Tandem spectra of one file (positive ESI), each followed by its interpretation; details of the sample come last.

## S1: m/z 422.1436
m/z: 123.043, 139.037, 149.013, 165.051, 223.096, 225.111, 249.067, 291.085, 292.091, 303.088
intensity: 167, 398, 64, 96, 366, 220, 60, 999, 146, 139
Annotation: Best ion formula, uncertain: C20H24NO9+. Observed at 2.1 min.
Peak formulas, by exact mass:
  123.043 = C7H7O2+
  139.037 = C7H7O3+
  223.096 = C12H15O4+
  225.111 = C12H17O4+
  291.085 = C15H15O6+

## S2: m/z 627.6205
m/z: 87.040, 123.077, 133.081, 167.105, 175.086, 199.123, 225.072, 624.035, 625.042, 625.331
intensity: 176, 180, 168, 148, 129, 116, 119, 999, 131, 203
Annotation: Formula: undetermined. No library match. Observed at 3.3 min.

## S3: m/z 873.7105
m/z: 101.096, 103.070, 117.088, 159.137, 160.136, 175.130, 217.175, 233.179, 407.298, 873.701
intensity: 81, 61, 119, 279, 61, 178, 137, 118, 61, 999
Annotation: Best ion formula, uncertain: C49H97N2O10+. This ion alone may not settle the call. Observed at 6.6 min.
Peak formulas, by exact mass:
  101.096 = C6H13O+
  159.137 = C9H19O2+
  175.130 = C9H19O3+
  407.298 = C21H43O7+
  873.701 = C49H97N2O10+ precursor

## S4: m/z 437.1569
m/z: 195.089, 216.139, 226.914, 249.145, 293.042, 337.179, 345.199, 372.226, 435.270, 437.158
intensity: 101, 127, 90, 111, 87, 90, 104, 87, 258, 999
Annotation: Formula: undetermined. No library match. Observed at 4.4 min.

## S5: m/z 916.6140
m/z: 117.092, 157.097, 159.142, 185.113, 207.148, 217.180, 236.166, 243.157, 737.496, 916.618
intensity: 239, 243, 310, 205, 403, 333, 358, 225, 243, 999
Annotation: Low-mass fragments fit 117.092 C6H13O2+. Formula: undetermined. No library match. Observed at 7.0 min.

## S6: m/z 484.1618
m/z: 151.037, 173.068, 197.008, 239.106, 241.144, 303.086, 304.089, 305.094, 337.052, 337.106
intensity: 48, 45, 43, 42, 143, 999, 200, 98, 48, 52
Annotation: Formula candidates: C25H26NO9+ (96% of fragment height). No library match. Observed at 2.3 min.

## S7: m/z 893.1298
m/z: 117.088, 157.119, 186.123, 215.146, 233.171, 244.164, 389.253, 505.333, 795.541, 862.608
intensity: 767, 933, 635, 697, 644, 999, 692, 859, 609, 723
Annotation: Formula: undetermined. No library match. Observed at 6.7 min.

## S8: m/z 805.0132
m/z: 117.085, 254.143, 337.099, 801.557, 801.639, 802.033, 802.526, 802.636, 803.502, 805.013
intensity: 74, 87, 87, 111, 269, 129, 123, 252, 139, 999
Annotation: Formula: undetermined. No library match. Observed at 5.4 min.

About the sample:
Species: Homo sapiens
Acquired on: maXis
Material: skin
Clinical group: healthy
Title: DrugMetabolism
Repository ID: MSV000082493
